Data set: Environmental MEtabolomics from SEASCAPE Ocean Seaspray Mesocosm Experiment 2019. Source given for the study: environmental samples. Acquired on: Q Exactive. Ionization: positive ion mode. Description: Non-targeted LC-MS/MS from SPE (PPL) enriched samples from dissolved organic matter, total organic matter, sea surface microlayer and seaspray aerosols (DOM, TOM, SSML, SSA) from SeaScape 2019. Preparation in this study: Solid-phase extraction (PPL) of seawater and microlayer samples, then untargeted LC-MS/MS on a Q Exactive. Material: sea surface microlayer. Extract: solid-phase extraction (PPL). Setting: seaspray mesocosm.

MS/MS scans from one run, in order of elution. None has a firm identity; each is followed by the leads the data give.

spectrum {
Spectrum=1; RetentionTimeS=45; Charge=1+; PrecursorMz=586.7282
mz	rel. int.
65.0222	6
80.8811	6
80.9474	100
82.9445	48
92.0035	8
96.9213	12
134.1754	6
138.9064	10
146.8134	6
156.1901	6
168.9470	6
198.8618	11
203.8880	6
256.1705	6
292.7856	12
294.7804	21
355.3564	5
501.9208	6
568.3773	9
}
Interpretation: Likely inorganic or metal-containing ion.

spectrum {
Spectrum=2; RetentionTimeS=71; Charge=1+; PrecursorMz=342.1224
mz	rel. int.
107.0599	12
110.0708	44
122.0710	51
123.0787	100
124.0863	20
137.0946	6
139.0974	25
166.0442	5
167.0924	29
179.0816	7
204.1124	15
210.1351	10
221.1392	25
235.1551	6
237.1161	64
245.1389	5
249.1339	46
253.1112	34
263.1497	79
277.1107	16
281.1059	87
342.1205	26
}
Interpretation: Ion formula probably C13H20N5O4S+. This ion alone may not settle the call.
Assigned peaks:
- m/z 107.0599 C6H7N2+
- m/z 110.0708 C5H8N3+
- m/z 122.0710 C6H8N3+
- m/z 123.0787 C6H9N3+•
- m/z 124.0863 C6H10N3+
- m/z 139.0974 C6H11N4+
- m/z 167.0924 C7H11N4O+
- m/z 179.0816 C9H11N2O2+
- m/z 204.1124 C11H14N3O+
- m/z 210.1351 C9H16N5O+
- m/z 221.1392 C11H17N4O+
- m/z 235.1551 C12H19N4O+
- m/z 237.1161 C11H17N4S+
- m/z 245.1389 C13H17N4O+ loss of H3NO3S
- m/z 249.1339 C12H17N4O2+ loss of CH3NO2S
- m/z 253.1112 C11H17N4OS+ loss of C2H3NO3
- m/z 263.1497 C13H19N4O2+ loss of HNO2S
- m/z 281.1059 C12H17N4O2S+ loss of CH3NO2
- m/z 342.1205 C13H20N5O4S+ precursor

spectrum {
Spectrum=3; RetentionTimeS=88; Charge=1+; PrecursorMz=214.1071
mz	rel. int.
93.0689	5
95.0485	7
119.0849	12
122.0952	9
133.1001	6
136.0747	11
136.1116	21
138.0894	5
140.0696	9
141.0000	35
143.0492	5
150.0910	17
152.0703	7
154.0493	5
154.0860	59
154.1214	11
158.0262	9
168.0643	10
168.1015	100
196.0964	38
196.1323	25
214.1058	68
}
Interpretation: [M+H]+ of C10H15NO4; a weak lead is kainic acid, C=C(C)C1CNC(C(=O)O)C1CC(=O)O or something close to it. Class: Carboxylic acids and derivatives.
Assigned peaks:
- m/z 93.0689 C7H9+
- m/z 95.0485 C6H7O+
- m/z 119.0849 C9H11+ loss of CH5NO4
- m/z 122.0952 C8H12N+ loss of C2H4O4
- m/z 136.0747 C8H10NO+ loss of C2H6O3
- m/z 136.1116 C9H14N+ loss of CH2O4
- m/z 140.0696 C7H10NO2+ loss of C3H6O2
- m/z 143.0492 C10H7O+ loss of H9NO3
- m/z 150.0910 C9H12NO+ loss of CH2O2 + H2O
- m/z 152.0703 C8H10NO2+ loss of C2H6O2
- m/z 154.0493 C7H8NO3+ loss of C3H8O
- m/z 154.0860 C8H12NO2+ loss of C2H4O2
- m/z 168.0643 C8H10NO3+ loss of C2H6O
- m/z 168.1015 C9H14NO2+ loss of CH2O2
- m/z 196.0964 C10H14NO3+ loss of H2O
- m/z 214.1058 C10H16NO4+ precursor
Structure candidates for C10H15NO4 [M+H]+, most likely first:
- kainic acid, C=C(C)C1CNC(C(=O)O)C1CC(=O)O (0.46)
- CC1(C)OC(=O)CC2C(C(=O)O)NCC21 (0.19)
- not listed (0.35)

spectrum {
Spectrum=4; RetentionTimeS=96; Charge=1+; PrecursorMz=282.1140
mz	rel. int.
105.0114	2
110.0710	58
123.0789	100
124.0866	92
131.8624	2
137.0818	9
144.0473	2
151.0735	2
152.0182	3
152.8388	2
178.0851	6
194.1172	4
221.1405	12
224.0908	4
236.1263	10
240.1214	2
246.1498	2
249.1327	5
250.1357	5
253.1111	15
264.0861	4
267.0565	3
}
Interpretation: By mass alone: 137.0818 C6H9N4+.

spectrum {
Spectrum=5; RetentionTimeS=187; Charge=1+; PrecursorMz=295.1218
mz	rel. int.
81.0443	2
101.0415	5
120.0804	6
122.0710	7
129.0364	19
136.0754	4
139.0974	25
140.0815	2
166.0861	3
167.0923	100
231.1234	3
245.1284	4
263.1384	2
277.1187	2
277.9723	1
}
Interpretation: Formula candidates: C13H19N4O2S+ (score 0.73, explains 85%). Top candidate: [M+H]+ of C13H18N4O2S. If C13H19N4O2S+: fragments: 167.0923 C7H11N4O+, 139.0974 C6H11N4+, 136.0754 C8H10NO+, 129.0364 C6H9OS+, 122.0710 C6H8N3+, 120.0804 C8H10N+, 101.0415 C5H9S+.

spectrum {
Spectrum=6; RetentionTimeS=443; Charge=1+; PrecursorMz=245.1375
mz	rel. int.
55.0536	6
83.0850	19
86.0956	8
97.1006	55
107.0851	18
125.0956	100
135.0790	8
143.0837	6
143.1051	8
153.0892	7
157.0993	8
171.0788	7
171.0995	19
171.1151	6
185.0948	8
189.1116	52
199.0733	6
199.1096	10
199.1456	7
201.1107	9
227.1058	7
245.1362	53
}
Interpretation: Composition C12H21O5+; not identified further. A better scan would help confirm this.
Assigned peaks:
- m/z 55.0536 C4H7+
- m/z 83.0850 C6H11+
- m/z 97.1006 C7H13+
- m/z 107.0851 C8H11+
- m/z 125.0956 C8H13O+
- m/z 189.1116 C9H17O4+ loss of C3H4O
- m/z 201.1107 C10H17O4+ loss of C2H4O
- m/z 245.1362 C12H21O5+ precursor

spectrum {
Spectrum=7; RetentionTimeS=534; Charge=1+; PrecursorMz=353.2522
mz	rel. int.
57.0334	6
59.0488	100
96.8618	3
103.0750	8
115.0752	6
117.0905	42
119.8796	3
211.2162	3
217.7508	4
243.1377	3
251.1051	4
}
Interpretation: C17H37O7+; most likely C17H36O7 as [M+H]+. No structure assigned. Class: Organooxygen compounds.
Assigned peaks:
- m/z 57.0334 C3H5O+
- m/z 59.0488 C3H7O+
- m/z 103.0750 C5H11O2+
- m/z 115.0752 C6H11O2+
- m/z 117.0905 C6H13O2+
Structure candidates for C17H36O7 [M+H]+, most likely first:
- CC(CO)OCC(C)OCC(C)OCC(C)OCC(C)OCCO (in silico) (0.06)
- CC(O)COC(C)COC(C)COC(C)COC(C)COCCO (in silico) (0.05)
- not listed (0.89)

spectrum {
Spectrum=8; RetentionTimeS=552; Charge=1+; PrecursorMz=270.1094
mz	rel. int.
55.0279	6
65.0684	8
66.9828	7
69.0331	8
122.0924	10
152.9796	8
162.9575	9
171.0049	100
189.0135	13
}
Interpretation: Ion formula probably C14H17NNaO3+.
Assigned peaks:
- m/z 69.0331 C4H5O+
Structure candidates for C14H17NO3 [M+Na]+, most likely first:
- 2-(cyclohexylcarbamoyl)benzoic acid, O=C(O)c1ccccc1C(=O)NC1CCCCC1 (0.13)
- not listed (0.87)

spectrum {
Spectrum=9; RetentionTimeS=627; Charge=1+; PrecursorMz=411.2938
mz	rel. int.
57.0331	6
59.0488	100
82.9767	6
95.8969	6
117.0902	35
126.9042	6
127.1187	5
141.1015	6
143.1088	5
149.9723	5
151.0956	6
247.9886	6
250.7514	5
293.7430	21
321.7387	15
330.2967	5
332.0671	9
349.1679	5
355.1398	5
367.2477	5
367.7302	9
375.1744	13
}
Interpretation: By mass alone: 59.0488 C3H7O+, 57.0331 C3H5O+. Formula candidates: C20H43O8+ (score 0.08, explains 32%).

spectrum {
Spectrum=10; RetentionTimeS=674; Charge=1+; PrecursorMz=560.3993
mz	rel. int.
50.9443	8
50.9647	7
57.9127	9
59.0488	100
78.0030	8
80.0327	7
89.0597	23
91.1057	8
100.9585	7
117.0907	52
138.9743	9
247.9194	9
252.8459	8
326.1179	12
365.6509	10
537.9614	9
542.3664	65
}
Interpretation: C26H58NO11+; most likely C26H54O11 as [M+NH4]+. No structure assigned. Class: Organooxygen compounds. A better scan would help confirm this.
Assigned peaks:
- m/z 59.0488 C3H7O+
- m/z 89.0597 C4H9O2+
- m/z 117.0907 C6H13O2+
Structure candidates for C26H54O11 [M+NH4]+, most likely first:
- CC(CO)OCC(C)OCC(C)OCC(C)OCC(C)OCC(C)OCCOCCOCCOCCO (in silico) (0.08)
- CC(O)COC(C)COC(C)COC(C)COC(C)COC(C)COCCOCCOCCOCCO (in silico) (0.03)
- not listed (0.89)

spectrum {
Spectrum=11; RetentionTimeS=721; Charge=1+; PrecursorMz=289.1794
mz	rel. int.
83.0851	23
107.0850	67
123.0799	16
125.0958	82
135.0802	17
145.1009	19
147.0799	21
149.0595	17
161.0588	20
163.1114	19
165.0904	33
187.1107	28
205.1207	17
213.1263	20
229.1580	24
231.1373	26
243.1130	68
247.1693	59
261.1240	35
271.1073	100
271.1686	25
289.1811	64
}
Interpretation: Composition C18H25O3+; not identified further.
Assigned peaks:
- m/z 83.0851 C6H11+
- m/z 107.0850 C8H11+
- m/z 123.0799 C8H11O+
- m/z 125.0958 C8H13O+
- m/z 135.0802 C9H11O+
- m/z 145.1009 C11H13+
- m/z 147.0799 C10H11O+
- m/z 149.0595 C9H9O2+
- m/z 161.0588 C10H9O2+
- m/z 163.1114 C11H15O+
- m/z 165.0904 C10H13O2+
- m/z 187.1107 C13H15O+
- m/z 205.1207 C13H17O2+ loss of C5H8O
- m/z 213.1263 C15H17O+ loss of C3H8O2
- m/z 229.1580 C16H21O+ loss of C2H4O2
- m/z 231.1373 C15H19O2+ loss of C3H6O
- m/z 247.1693 C16H23O2+ loss of C2H2O
- m/z 271.1686 C18H23O2+ loss of H2O
- m/z 289.1811 C18H25O3+ precursor

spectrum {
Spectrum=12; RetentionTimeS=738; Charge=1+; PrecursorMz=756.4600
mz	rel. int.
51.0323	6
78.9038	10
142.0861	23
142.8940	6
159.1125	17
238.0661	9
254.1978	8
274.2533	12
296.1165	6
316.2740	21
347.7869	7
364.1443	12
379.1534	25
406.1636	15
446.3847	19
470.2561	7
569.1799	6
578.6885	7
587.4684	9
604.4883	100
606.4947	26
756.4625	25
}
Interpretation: By mass alone: 159.1125 C7H15N2O2+, 142.0861 C7H12NO2+.

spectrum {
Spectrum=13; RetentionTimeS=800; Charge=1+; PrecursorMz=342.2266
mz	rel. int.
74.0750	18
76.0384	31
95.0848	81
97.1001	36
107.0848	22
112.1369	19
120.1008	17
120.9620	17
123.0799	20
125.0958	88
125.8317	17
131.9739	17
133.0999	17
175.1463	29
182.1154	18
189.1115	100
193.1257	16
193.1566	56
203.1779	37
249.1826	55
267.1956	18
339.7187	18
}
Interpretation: Ion formula probably C18H32NO5+.
Assigned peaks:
- m/z 76.0384 C2H6NO2+
- m/z 95.0848 C7H11+
- m/z 97.1001 C7H13+
- m/z 107.0848 C8H11+
- m/z 120.1008 C5H14NO2+
- m/z 123.0799 C8H11O+
- m/z 125.0958 C8H13O+
- m/z 133.0999 C10H13+
- m/z 189.1115 C9H17O4+
- m/z 203.1779 C15H23+
- m/z 267.1956 C16H27O3+ loss of C2H5NO2

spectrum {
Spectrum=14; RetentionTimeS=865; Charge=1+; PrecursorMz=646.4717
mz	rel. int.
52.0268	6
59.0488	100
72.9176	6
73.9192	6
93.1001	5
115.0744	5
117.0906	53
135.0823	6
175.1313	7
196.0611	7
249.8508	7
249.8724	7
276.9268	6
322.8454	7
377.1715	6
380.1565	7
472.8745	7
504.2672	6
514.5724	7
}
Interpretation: C31H68NO12+; most likely C31H64O12 as [M+NH4]+. No structure assigned. A better scan would help confirm this.
Assigned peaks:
- m/z 59.0488 C3H7O+
- m/z 115.0744 C6H11O2+
- m/z 117.0906 C6H13O2+

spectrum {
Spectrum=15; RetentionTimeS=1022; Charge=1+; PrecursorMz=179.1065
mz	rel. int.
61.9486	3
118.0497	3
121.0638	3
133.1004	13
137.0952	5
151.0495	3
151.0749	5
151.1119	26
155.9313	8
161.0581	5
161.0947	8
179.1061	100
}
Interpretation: C11H15O2+; most likely C11H14O2 as [M+H]+. No structure assigned.
Assigned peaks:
- m/z 121.0638 C8H9O+ loss of C3H6O
- m/z 133.1004 C10H13+ loss of CH2O2
- m/z 137.0952 C9H13O+ loss of C2H2O
- m/z 151.0749 C9H11O2+ loss of C2H4
- m/z 151.1119 C10H15O+ loss of CO
- m/z 161.0947 C11H13O+ loss of H2O
- m/z 179.1061 C11H15O2+ precursor
Structure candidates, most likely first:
- 1-methyl-7-oxo-2,3,3a,4,5,6-hexahydroindene-4-carbaldehyde, CC1=C2C(=O)CCC(C=O)C2CC1 as [M+H]+ (0.20)
- Loliolide, CC1(C)CC(O)CC2(C)OC(=O)C=C12 as [M+H-H2O]+ (0.09)
- 5,7,7-trimethyltricyclo[3.2.1.01,3]octane-2,6-dione, CC12CC3C(=O)C3(C1)C(C)(C)C2=O as [M+H]+ (0.06)
- 7a-methyl-5-oxo-2,3,6,7-tetrahydro-1H-indene-1-carbaldehyde, CC12CCC(=O)C=C1CCC2C=O as [M+H]+ (0.04)
- not listed (0.61)
